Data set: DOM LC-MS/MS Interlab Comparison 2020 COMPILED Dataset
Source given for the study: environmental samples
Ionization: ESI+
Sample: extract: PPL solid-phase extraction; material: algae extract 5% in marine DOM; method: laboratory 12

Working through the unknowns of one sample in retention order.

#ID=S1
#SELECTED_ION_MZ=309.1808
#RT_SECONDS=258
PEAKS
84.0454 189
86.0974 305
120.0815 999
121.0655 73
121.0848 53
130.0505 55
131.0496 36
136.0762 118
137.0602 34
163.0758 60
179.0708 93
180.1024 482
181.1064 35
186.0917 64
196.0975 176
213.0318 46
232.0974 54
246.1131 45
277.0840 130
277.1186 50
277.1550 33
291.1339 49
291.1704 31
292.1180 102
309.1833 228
Ion C16H25N2O4+, likely [M+H]+ of C16H24N2O4; structure open. Class: Carboxylic acids and derivatives.
Peaks:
  84.0454: C4H6NO+
  86.0974: C5H12N+
  120.0815: C8H10N+
  121.0655: C8H9O+
  130.0505: C5H8NO3+
  136.0762: C8H10NO+
  163.0758: C10H11O2+
  179.0708: C10H11O3+
  180.1024: C10H14NO2+
  196.0975: C10H14NO3+
  309.1833: C16H25N2O4+ (precursor)

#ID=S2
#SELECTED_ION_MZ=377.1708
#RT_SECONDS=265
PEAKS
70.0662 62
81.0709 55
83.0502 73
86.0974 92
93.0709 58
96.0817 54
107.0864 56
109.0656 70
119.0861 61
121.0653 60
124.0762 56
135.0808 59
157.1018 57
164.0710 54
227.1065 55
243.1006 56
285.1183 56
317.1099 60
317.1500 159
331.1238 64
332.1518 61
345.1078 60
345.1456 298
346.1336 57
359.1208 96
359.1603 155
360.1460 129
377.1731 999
Losses from the precursor: NH3 to 360.1460, CH3NO to 332.1518. Low-mass fragments fit 124.0762 C7H10NO+, 121.0653 C8H9O+, 119.0861 C9H11+, 109.0656 C7H9O+, 107.0864 C8H11+, 96.0817 C6H10N+, 93.0709 C7H9+, 86.0974 C5H12N+, 83.0502 C5H7O+, 81.0709 C6H9+. Often a marker: 86.0974 (leucine or isoleucine immonium); isomers are possible.

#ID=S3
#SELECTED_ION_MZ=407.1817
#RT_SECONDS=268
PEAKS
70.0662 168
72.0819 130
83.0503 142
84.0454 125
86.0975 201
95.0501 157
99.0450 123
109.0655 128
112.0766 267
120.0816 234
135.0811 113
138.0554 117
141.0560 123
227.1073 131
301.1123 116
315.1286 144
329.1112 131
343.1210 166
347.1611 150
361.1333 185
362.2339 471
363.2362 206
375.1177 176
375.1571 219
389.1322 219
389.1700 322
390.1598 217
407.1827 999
Losses from the precursor: CH4O to 375.1571. Low-mass fragments fit 141.0560 C7H9O3+, 120.0816 C8H10N+, 112.0766 C6H10NO+, 109.0655 C7H9O+, 99.0450 C5H7O2+, 95.0501 C6H7O+, 86.0975 C5H12N+, 84.0454 C4H6NO+. Often a marker: 120.0816 (phenylalanine immonium), 86.0975 (leucine or isoleucine immonium), 84.0454 (glutamate or glutamine fragment); isomers are possible.

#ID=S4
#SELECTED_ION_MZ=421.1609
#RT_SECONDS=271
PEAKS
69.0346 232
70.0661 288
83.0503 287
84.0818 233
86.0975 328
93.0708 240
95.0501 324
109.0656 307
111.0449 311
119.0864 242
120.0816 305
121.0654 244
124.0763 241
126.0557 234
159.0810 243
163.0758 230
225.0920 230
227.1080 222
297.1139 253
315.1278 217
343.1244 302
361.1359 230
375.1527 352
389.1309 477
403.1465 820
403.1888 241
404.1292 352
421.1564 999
Low-mass fragments fit 126.0557 C6H8NO2+, 124.0763 C7H10NO+, 121.0654 C8H9O+, 120.0816 C8H10N+, 119.0864 C9H11+, 111.0449 C6H7O2+, 109.0656 C7H9O+, 95.0501 C6H7O+, 93.0708 C7H9+, 86.0975 C5H12N+, 84.0818 C5H10N+. Often a marker: 120.0816 (phenylalanine immonium), 86.0975 (leucine or isoleucine immonium), 84.0818 (lysine or pipecolate immonium); isomers are possible.

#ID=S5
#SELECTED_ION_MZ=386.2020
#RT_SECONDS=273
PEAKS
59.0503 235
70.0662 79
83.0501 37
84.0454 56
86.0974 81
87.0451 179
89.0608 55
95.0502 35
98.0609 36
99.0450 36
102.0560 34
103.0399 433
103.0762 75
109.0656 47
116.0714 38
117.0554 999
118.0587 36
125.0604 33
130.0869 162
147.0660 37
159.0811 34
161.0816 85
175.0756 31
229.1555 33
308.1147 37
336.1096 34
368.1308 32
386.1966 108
Ion C15H32NO10+, likely [M+NH4]+ of C15H28O10; structure open.
Peaks:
  59.0503: C3H7O+
  87.0451: C4H7O2+
  89.0608: C4H9O2+
  103.0399: C4H7O3+
  103.0762: C5H11O2+
  109.0656: C7H9O+
  117.0554: C5H9O3+
  161.0816: C7H13O4+
Candidates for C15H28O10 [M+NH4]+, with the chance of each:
  COC(=O)COCCOCCOCCOCCOCCOCC(=O)O (0.20)
  not listed (0.80)

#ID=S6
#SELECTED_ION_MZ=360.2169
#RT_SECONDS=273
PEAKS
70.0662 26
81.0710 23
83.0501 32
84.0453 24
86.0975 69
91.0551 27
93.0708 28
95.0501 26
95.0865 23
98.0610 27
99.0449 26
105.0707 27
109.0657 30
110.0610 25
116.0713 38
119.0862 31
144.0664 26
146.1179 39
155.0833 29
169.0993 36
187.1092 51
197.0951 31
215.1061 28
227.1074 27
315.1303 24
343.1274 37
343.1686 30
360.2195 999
Best ion formula, uncertain: C21H30NO4+.
Peaks:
  70.0662: C4H8N+
  81.0710: C6H9+
  83.0501: C5H7O+
  84.0453: C4H6NO+
  86.0975: C5H12N+
  91.0551: C7H7+
  93.0708: C7H9+
  95.0501: C6H7O+
  95.0865: C7H11+
  98.0610: C5H8NO+
  99.0449: C5H7O2+
  105.0707: C8H9+
  109.0657: C7H9O+
  110.0610: C6H8NO+
  116.0713: C5H10NO2+
  119.0862: C9H11+
  144.0664: C6H10NO3+
  146.1179: C7H16NO2+
  227.1074: C15H15O2+
  360.2195: C21H30NO4+ (precursor)

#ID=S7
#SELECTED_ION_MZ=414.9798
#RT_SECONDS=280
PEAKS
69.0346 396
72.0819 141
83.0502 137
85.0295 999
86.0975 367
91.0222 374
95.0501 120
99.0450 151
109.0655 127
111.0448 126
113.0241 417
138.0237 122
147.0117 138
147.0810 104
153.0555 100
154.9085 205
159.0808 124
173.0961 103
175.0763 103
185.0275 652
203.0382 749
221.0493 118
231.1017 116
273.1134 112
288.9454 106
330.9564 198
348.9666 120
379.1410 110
Low-mass fragments fit 153.0555 C8H9O3+, 147.0810 C10H11O+, 113.0241 C5H5O3+, 111.0448 C6H7O2+, 109.0655 C7H9O+, 99.0450 C5H7O2+, 95.0501 C6H7O+, 86.0975 C5H12N+, 85.0295 C4H5O2+, 83.0502 C5H7O+. Often a marker: 86.0975 (leucine or isoleucine immonium); isomers are possible.

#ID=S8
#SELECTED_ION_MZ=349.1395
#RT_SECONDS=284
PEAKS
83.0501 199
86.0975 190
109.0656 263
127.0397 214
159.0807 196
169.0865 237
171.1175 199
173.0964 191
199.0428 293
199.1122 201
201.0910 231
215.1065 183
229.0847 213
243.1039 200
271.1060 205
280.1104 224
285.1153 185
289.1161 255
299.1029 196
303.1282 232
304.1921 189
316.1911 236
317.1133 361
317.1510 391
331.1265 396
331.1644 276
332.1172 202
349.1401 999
Best ion formula, uncertain: C17H21N2O6+. This spectrum alone may not be enough to confirm it.

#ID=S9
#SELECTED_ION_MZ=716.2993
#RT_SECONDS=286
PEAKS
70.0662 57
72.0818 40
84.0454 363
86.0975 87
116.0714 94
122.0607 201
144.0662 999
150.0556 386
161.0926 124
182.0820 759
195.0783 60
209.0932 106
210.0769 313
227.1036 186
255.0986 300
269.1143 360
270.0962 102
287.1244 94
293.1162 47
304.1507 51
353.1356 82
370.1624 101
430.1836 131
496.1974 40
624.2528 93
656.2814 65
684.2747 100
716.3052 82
Best ion formula, uncertain: C30H46N5O15+.
Peaks:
  70.0662: C4H8N+
  84.0454: C4H6NO+
  86.0975: C5H12N+
  116.0714: C5H10NO2+
  122.0607: C7H8NO+
  144.0662: C6H10NO3+
  150.0556: C8H8NO2+
  161.0926: C6H13N2O3+
  182.0820: C9H12NO3+
  195.0783: C9H11N2O3+
  209.0932: C10H13N2O3+
  210.0769: C10H12NO4+
  227.1036: C10H15N2O4+
  255.0986: C11H15N2O5+
  269.1143: C12H17N2O5+
  293.1162: C14H17N2O5+
  656.2814: C28H42N5O13+
  716.3052: C30H46N5O15+ (precursor)

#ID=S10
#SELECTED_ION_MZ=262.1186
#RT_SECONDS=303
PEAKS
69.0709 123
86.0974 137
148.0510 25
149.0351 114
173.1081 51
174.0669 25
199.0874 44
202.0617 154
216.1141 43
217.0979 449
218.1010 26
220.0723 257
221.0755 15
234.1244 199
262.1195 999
Likely Imazapyr, CC(C)C1(C)NC(c2ncccc2C(=O)O)=NC1=O (C13H15N3O3, [M+H]+). Class: Carboxylic acids and derivatives.
Peaks:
  69.0709: C5H9+
  86.0974: C5H12N+
  148.0510: C7H6N3O+
  149.0351: C7H5N2O2+
  173.1081: C11H13N2+
  174.0669: C9H8N3O+
  199.0874: C12H11N2O+
  202.0617: C10H8N3O2+
  216.1141: C12H14N3O+
  217.0979: C12H13N2O2+
  220.0723: C10H10N3O3+
  234.1244: C12H16N3O2+
  262.1195: C13H16N3O3+ (precursor)
Candidates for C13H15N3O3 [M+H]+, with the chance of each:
  Imazapyr, CC(C)C1(C)NC(c2ncccc2C(=O)O)=NC1=O (0.85)
  not listed (0.15)

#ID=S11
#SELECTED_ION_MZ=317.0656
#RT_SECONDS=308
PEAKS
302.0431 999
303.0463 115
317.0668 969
The ion is C16H13O7+.

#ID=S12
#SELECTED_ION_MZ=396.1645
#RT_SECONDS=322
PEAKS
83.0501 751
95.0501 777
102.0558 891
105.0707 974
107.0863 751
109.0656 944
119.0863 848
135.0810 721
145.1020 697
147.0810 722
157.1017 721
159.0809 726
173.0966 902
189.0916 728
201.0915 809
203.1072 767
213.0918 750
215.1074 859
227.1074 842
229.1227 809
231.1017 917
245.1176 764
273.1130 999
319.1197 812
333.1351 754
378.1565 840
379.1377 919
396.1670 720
The ion is C19H26NO8+.
Peaks:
  83.0501: C5H7O+
  95.0501: C6H7O+
  105.0707: C8H9+
  107.0863: C8H11+
  109.0656: C7H9O+
  119.0863: C9H11+
  147.0810: C10H11O+
  157.1017: C12H13+
  159.0809: C11H11O+
  173.0966: C12H13O+
  189.0916: C12H13O2+
  201.0915: C13H13O2+
  203.1072: C13H15O2+
  213.0918: C14H13O2+
  215.1074: C14H15O2+
  227.1074: C15H15O2+
  319.1197: C17H19O6+
  333.1351: C18H21O6+
  378.1565: C19H24NO7+
  396.1670: C19H26NO8+ (precursor)

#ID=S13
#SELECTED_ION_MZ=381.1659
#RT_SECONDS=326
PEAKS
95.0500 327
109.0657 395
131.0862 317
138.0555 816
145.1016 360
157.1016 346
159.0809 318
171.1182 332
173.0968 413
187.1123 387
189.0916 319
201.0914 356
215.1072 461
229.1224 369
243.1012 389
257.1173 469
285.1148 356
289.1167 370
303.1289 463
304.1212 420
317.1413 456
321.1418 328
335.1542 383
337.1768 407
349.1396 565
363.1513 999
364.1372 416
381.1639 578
Likely calcium adduct ion: CaC18H31NO3S+.

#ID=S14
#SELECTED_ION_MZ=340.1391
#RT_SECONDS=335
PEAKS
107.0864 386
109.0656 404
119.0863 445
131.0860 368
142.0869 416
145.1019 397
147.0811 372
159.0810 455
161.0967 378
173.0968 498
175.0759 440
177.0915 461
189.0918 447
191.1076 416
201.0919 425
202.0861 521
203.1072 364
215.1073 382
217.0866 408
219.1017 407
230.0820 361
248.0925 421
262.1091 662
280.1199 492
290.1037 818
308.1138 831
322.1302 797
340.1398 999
The ion is C16H22NO7+.
Peaks:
  107.0864: C8H11+
  109.0656: C7H9O+
  119.0863: C9H11+
  131.0860: C10H11+
  142.0869: C7H12NO2+
  147.0811: C10H11O+
  159.0810: C11H11O+
  161.0967: C11H13O+
  173.0968: C12H13O+
  175.0759: C11H11O2+
  177.0915: C11H13O2+
  189.0918: C12H13O2+
  191.1076: C12H15O2+
  201.0919: C13H13O2+
  203.1072: C13H15O2+
  215.1073: C14H15O2+
  217.0866: C13H13O3+
  230.0820: C13H12NO3+
  248.0925: C13H14NO4+
  262.1091: C14H16NO4+
  280.1199: C14H18NO5+
  290.1037: C15H16NO5+
  322.1302: C16H20NO6+
  340.1398: C16H22NO7+ (precursor)

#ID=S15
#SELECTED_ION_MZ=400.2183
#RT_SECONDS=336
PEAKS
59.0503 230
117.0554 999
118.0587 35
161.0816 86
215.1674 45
[M+NH4]+ of C16H30O10; best candidate, uncertain: COC(=O)COCCOCCOCCOCCOCCOCC(=O)OC.
Peaks:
  59.0503: C3H7O+
  117.0554: C5H9O3+
  161.0816: C7H13O4+
Candidates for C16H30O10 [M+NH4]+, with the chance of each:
  COC(=O)COCCOCCOCCOCCOCCOCC(=O)OC (0.58)
  not listed (0.42)

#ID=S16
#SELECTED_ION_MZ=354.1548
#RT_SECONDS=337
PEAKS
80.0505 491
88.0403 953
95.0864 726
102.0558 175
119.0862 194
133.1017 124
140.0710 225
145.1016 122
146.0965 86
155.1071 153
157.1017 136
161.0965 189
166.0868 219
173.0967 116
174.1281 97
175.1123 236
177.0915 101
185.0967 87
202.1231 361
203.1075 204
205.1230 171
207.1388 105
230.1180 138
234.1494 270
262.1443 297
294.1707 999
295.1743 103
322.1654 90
The ion is C17H24NO7+.
Peaks:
  80.0505: C5H6N+
  88.0403: C3H6NO2+
  95.0864: C7H11+
  102.0558: C4H8NO2+
  119.0862: C9H11+
  140.0710: C7H10NO2+
  146.0965: C10H12N+
  155.1071: C9H15O2+
  157.1017: C12H13+
  161.0965: C11H13O+
  166.0868: C9H12NO2+
  173.0967: C12H13O+
  174.1281: C12H16N+
  175.1123: C12H15O+
  177.0915: C11H13O2+
  185.0967: C13H13O+
  202.1231: C13H16NO+
  203.1075: C13H15O2+
  205.1230: C13H17O2+
  207.1388: C13H19O2+

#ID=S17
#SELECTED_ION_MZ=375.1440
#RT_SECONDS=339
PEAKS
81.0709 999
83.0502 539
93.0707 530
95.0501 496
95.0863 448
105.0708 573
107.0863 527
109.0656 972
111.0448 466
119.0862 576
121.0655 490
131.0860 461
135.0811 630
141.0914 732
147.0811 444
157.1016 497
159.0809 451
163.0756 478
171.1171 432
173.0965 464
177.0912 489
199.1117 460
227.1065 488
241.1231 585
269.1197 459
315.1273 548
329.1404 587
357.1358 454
Ion C20H23O7+, likely [M+H]+ of C20H22O7; structure open.
Peaks:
  81.0709: C6H9+
  83.0502: C5H7O+
  93.0707: C7H9+
  95.0501: C6H7O+
  95.0863: C7H11+
  105.0708: C8H9+
  107.0863: C8H11+
  109.0656: C7H9O+
  111.0448: C6H7O2+
  119.0862: C9H11+
  121.0655: C8H9O+
  131.0860: C10H11+
  141.0914: C8H13O2+
  147.0811: C10H11O+
  157.1016: C12H13+
  159.0809: C11H11O+
  163.0756: C10H11O2+
  171.1171: C13H15+
  173.0965: C12H13O+
  241.1231: C16H17O2+
  269.1197: C17H17O3+
  329.1404: C19H21O5+
  357.1358: C20H21O6+

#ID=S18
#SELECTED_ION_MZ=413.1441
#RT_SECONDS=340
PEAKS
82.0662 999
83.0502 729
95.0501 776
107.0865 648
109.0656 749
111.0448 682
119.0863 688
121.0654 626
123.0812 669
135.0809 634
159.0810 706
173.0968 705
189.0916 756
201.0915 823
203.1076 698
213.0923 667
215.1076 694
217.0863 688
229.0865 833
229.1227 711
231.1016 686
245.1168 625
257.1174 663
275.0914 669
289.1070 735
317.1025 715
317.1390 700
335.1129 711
Ion C19H25O10+, likely [M+H]+ of C19H24O10; structure open.
Peaks:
  83.0502: C5H7O+
  95.0501: C6H7O+
  107.0865: C8H11+
  109.0656: C7H9O+
  111.0448: C6H7O2+
  119.0863: C9H11+
  121.0654: C8H9O+
  159.0810: C11H11O+
  173.0968: C12H13O+
  189.0916: C12H13O2+
  201.0915: C13H13O2+
  203.1076: C13H15O2+
  213.0923: C14H13O2+
  215.1076: C14H15O2+

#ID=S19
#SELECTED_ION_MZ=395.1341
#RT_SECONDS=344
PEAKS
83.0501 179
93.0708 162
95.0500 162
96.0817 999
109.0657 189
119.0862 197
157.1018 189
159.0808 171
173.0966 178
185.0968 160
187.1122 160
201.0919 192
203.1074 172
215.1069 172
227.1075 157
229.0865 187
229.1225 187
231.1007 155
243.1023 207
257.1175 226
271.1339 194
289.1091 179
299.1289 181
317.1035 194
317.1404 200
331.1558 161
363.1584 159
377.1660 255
Best ion formula, uncertain: C19H23O9+. This ion alone may not settle the call.
Peaks:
  83.0501: C5H7O+
  93.0708: C7H9+
  95.0500: C6H7O+
  109.0657: C7H9O+
  119.0862: C9H11+
  157.1018: C12H13+
  159.0808: C11H11O+
  173.0966: C12H13O+
  185.0968: C13H13O+
  187.1122: C13H15O+
  201.0919: C13H13O2+
  203.1074: C13H15O2+
  227.1075: C15H15O2+
  243.1023: C15H15O3+
  271.1339: C17H19O3+
  289.1091: C16H17O5+
  317.1035: C17H17O6+
  317.1404: C18H21O5+
